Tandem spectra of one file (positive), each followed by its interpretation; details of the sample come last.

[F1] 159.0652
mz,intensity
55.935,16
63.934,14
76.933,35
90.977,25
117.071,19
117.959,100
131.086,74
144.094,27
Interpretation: Ion formula probably C7H11O4+. A better scan would help confirm this. Retention time: 4.2 min.

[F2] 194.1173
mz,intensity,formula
58.066,18,C3H8N+ (loss of C8H8O2)
71.952,22,
95.085,2,
107.049,2,
111.968,12,
112.967,2,
112.978,8,
129.979,7,
130.989,10,
133.101,5,C10H13+ (loss of CH3NO2)
135.044,62,C8H7O2+ (loss of C3H9N)
135.117,3,C10H15+ (loss of CHNO2)
148.977,2,
149.132,2,
194.117,100,C11H16NO2+ precursor
Interpretation: Ion C11H16NO2+, likely [M]+ of C11H16NO2; structure open. Estimated probability 0.81. Retention time: 4.8 min.
Ranked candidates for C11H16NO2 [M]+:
(4-carboxyphenyl)methyl-trimethylazanium, C[N+](C)(C)Cc1ccc(C(=O)O)cc1 (48%)
(3-carboxyphenyl)methyl-trimethylazanium, C[N+](C)(C)Cc1cccc(C(=O)O)c1 (3%)
something else (49%)

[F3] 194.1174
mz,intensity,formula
58.066,26,C3H8N+ (loss of C8H8O2)
71.952,19,
107.049,6,C7H7O+ (loss of C4H9NO)
111.968,8,
112.978,4,
130.989,10,
133.101,3,
135.044,69,C8H7O2+ (loss of C3H9N)
136.047,3,
194.117,100,C11H16NO2+ precursor
Interpretation: Ion C11H16NO2+, likely [M]+ of C11H16NO2; structure open. Estimated probability 0.81. Retention time: 4.1 min.
Ranked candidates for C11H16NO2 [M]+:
(4-carboxyphenyl)methyl-trimethylazanium, C[N+](C)(C)Cc1ccc(C(=O)O)cc1 (48%)
(3-carboxyphenyl)methyl-trimethylazanium, C[N+](C)(C)Cc1cccc(C(=O)O)c1 (3%)
something else (49%)

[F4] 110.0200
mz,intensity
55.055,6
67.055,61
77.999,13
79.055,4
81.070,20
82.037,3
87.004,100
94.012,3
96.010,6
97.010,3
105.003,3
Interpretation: Probably not a sample metabolite as such: magnesium adduct ion, MgC2H4N3O+. A better scan would help confirm this. Estimated probability 0.90. Retention time: 4.1 min.

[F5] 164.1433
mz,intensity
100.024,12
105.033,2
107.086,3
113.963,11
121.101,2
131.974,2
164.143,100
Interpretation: Composition C11H18N+; not identified further. A better scan would help confirm this. Retention time: 4.3 min.

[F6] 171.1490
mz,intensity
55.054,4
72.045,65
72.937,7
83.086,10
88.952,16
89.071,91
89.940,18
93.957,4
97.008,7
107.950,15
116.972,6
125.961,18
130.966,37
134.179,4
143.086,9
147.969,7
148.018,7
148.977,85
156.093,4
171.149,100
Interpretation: Tentatively 3-Cyclohexyl-1,1-dimethylurea, CN(C)C(=O)NC1CCCCC1 (C9H18N2O, [M+H]+). Retention time: 4.1 min.

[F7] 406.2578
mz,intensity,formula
91.912,7,
91.933,6,
96.045,44,C5H6NO+
105.070,6,C8H9+
108.086,6,
121.102,5,
122.000,6,
157.838,5,
196.982,6,
198.162,6,
229.160,8,
259.206,6,C18H27O+ (loss of C5H9NO4)
406.258,100,C23H36NO5+ precursor
Interpretation: Composition C23H36NO5+; not identified further. A better scan would help confirm this. Estimated probability 0.96. Retention time: 4.7 min.

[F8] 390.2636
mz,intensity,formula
65.015,3,
75.887,3,
272.201,18,C18H26NO+ (loss of C5H10O3)
290.211,6,C18H28NO2+ (loss of C5H8O2)
299.990,3,
322.806,3,
390.265,100,C23H36NO4+ precursor
Interpretation: Ion formula probably C23H36NO4+. Estimated probability 0.86. Retention time: 4.2 min.
Ranked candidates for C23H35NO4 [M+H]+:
CCCCCCC1CC(C(=O)OCC)(C(=O)OCC)Cc2ncc(CC)cc21 (9%)
CC(C)(C)OC(=O)N1CC2C3CC(=O)CC3(C)CCC2C2(C)CCC(O)C=C12 (3%)
something else (88%)

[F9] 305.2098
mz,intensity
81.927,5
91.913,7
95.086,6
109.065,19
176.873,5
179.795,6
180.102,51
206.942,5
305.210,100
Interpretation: Composition C19H29O3+; not identified further. A better scan would help confirm this. Retention time: 3.9 min.

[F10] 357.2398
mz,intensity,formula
67.055,2,C5H7+
81.070,7,C6H9+
93.070,2,C7H9+
95.085,8,C7H11+
101.060,3,C5H9O2+
105.070,2,C8H9+
107.085,7,C8H11+
109.101,4,C8H13+
119.086,2,C9H11+
121.101,4,C9H13+
133.101,2,C10H13+
135.117,10,C10H15+
147.117,8,C11H15+
149.133,2,C11H17+
161.133,4,C12H17+ (loss of C9H17NaO3)
163.148,4,C12H19+ (loss of C9H15NaO3)
173.132,2,C13H17+ (loss of C8H17NaO3)
201.165,2,C15H21+ (loss of C6H13NaO3)
215.180,3,C16H23+ (loss of C5H11NaO3)
261.184,2,C17H25O2+ (loss of C4H9NaO)
321.685,2,
357.240,100,C21H34NaO3+ precursor
Interpretation: Ion formula probably C21H34NaO3+. A better scan would help confirm this. Estimated probability 0.69. Retention time: 4.6 min.
Ranked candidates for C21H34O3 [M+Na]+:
CC(=O)C1CCC2C3CC(O)C4CC(O)CCC4(C)C3CCC12C (11%)
5alpha-pregnan-3alpha,11beta-diol-20-one, CC(=O)C1CCC2C3CCC4CC(O)CCC4(C)C3C(O)CC12C (4%)
CC(=O)C1(O)CCC2C3CCC4CC(O)CCC4(C)C3CCC21C (3%)
something else (82%)

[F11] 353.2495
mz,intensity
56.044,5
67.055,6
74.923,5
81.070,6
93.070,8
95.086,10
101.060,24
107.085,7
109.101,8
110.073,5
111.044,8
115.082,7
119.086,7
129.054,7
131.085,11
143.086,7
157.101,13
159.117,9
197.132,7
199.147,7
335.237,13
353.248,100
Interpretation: Fragments with one fitting formula: 159.117 C12H15+, 143.086 C11H11+, 131.085 C10H11+, 129.054 C6H9O3+, 119.086 C9H11+, 111.044 C6H7O2+, 109.101 C8H13+, 107.085 C8H11+, 101.060 C5H9O2+, 95.086 C7H11+, 93.070 C7H9+, 81.070 C6H9+, 67.055 C5H7+. Retention time: 3.9 min.

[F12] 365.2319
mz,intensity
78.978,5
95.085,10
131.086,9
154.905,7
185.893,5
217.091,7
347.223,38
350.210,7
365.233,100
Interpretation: Composition C21H33O5+; not identified further. Retention time: 4.1 min.

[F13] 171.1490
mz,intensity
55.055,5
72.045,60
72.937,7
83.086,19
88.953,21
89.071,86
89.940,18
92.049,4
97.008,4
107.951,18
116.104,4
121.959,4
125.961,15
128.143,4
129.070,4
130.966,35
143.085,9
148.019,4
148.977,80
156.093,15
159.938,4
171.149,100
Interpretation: Tentatively 3-Cyclohexyl-1,1-dimethylurea, CN(C)C(=O)NC1CCCCC1 (C9H18N2O, [M+H]+). Retention time: 4.5 min.

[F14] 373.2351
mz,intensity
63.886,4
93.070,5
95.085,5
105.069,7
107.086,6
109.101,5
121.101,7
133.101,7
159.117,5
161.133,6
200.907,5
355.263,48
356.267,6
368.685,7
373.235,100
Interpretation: Ion formula probably C21H34NaO4+. Retention time: 4.3 min.

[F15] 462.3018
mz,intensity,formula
75.027,100,C3H7S+
81.116,4,
92.053,19,C3H10NS+
209.132,6,C16H17+
227.143,8,C16H19O+
235.149,6,
317.227,11,C24H29+ (loss of C3H15NO3S)
335.237,35,C24H31O+ (loss of C3H13NO2S)
336.240,6,
349.312,5,
353.246,5,C24H33O2+ (loss of C3H11NOS)
395.216,8,
413.752,5,
426.283,10,C27H40NOS+ (loss of 2 H2O)
444.288,22,
462.302,31,C27H44NO3S+ precursor
Interpretation: Tentatively CSCCNC(=O)CCC(C)C1CCC2C3C(=O)CC4CC(O)CCC4(C)C3CC(O)C12C (C27H45NO4S, [M+H-H2O]+). Estimated probability 0.58. Retention time: 4.8 min.
Ranked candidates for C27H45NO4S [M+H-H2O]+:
CSCCNC(=O)CCC(C)C1CCC2C3C(=O)CC4CC(O)CCC4(C)C3CC(O)C12C (58%)
something else (42%)

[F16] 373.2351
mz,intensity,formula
81.070,14,C6H9+
95.085,10,C7H11+
99.044,9,C5H7O2+
105.070,10,C8H9+
107.085,11,C8H11+
109.101,8,C8H13+
121.101,13,C9H13+
133.101,14,C10H13+
135.117,29,C10H15+
145.101,24,C11H13+
147.117,32,C11H15+
149.132,14,C11H17+
159.117,51,C12H15+
161.133,32,C12H17+
173.133,30,C13H17+
177.127,10,C12H17O+ (loss of C9H17NaO3)
195.139,9,C12H19O2+ (loss of C9H15NaO2)
199.148,8,C15H19+ (loss of C6H15NaO4)
337.252,33,
355.263,100,
356.267,14,
373.234,89,C21H34NaO4+ precursor
Interpretation: Ion formula probably C21H34NaO4+. Estimated probability 0.50. Retention time: 4.8 min.
Ranked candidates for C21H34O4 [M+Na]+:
Tetrahydrocorticosterone, CC12CC(O)C3C(CCC4CC(O)CCC43C)C1CCC2C(=O)CO (38%)
something else (62%)

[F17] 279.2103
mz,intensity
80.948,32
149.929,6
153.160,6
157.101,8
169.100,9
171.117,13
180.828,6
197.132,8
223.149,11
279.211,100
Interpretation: Ion formula probably C21H27+. A better scan would help confirm this. Retention time: 4.0 min.

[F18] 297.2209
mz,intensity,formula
81.070,4,C6H9+
85.065,8,C5H9O+
122.893,4,
138.091,3,
147.117,5,C11H15+ (loss of C10H14O)
151.895,4,
157.102,9,C12H13+ (loss of C9H16O)
171.117,9,C13H15+ (loss of C8H14O)
185.133,13,C14H17+ (loss of C7H12O)
195.118,4,
197.133,6,C15H17+ (loss of C6H12O)
199.148,5,C15H19+ (loss of C6H10O)
215.143,5,C15H19O+ (loss of C6H10)
223.148,5,C17H19+ (loss of C4H10O)
232.928,20,
239.179,4,C18H23+ (loss of C3H6O)
250.939,6,
251.179,4,C19H23+ (loss of C2H6O)
279.211,23,C21H27+ (loss of H2O)
297.221,100,C21H29O+ precursor
Interpretation: Composition C21H29O+; not identified further. A better scan would help confirm this. Estimated probability 0.92. Retention time: 4.0 min.
Ranked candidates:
Alfaxalone, CC(=O)C1CCC2C3CCC4CC(O)CCC4(C)C3C(=O)CC12C as [M+H-2H2O]+ (21%)
CC(O)C1CCC2C3=CC=C4CC(O)CC(O)C4(C)C3CCC21C as [M+H-2H2O]+ (14%)
CC(O)C1=CCC2C3CC=C4C(O)C(O)CCC4(C)C3CCC12C as [M+H-2H2O]+ (7%)
16-Dehydropregnenolone, CC(=O)C1=CCC2C3CC=C4CC(O)CCC4(C)C3CCC12C as [M+H-H2O]+ (6%)
CC(=O)C1CCC2C3=CC=C4C=CCCC4(C)C3CCC12C as [M+H]+ (5%)
something else (47%)

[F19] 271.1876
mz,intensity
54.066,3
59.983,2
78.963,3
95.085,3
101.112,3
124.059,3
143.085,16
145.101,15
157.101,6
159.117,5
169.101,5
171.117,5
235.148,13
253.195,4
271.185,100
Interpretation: Reads as inorganic or metal-containing ion. A better scan would help confirm this. Estimated probability 0.78. Retention time: 4.6 min.

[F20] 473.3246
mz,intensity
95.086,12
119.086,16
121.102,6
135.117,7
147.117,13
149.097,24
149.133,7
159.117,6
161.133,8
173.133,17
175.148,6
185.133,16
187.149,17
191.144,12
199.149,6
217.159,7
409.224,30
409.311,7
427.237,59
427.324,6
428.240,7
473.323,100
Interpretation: Fragments with one fitting formula: 161.133 C12H17+, 159.117 C12H15+, 149.133 C11H17+, 149.097 C10H13O+, 147.117 C11H15+, 135.117 C10H15+, 121.102 C9H13+, 119.086 C9H11+, 95.086 C7H11+. Retention time: 4.9 min.

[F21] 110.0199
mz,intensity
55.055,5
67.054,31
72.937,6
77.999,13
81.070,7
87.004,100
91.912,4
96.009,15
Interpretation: Probably not a sample metabolite as such: magnesium adduct ion, MgC2H4N3O+. A better scan would help confirm this. Estimated probability 0.90. Retention time: 4.5 min.

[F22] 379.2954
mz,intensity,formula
63.072,3,
67.055,18,C5H7+
72.081,53,C4H10N+
81.070,18,C6H9+
82.094,4,
109.101,5,C8H13+
121.143,4,
163.076,5,C10H11O2+
175.075,17,C11H11O2+
227.180,8,
245.191,9,C17H25O+ (loss of C5H14N2O2)
269.187,4,
273.186,8,
293.713,5,
344.260,40,
361.285,100,C22H37N2O2+ (loss of H2O)
362.290,5,
379.296,21,C22H39N2O3+ precursor
Interpretation: Ion C22H39N2O3+, likely [M+H]+ of C22H38N2O3; structure open. Estimated probability 0.89. Retention time: 4.6 min.

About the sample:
Source: Rattus
MS platform: Q Exactive
Preparation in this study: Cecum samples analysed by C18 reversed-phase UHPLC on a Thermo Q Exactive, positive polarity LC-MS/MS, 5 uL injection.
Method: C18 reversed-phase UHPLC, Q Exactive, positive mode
Material: cecum
Study: SEED - Rat Cecum
Keywords: SEED, CMI, rat, cecum
MassIVE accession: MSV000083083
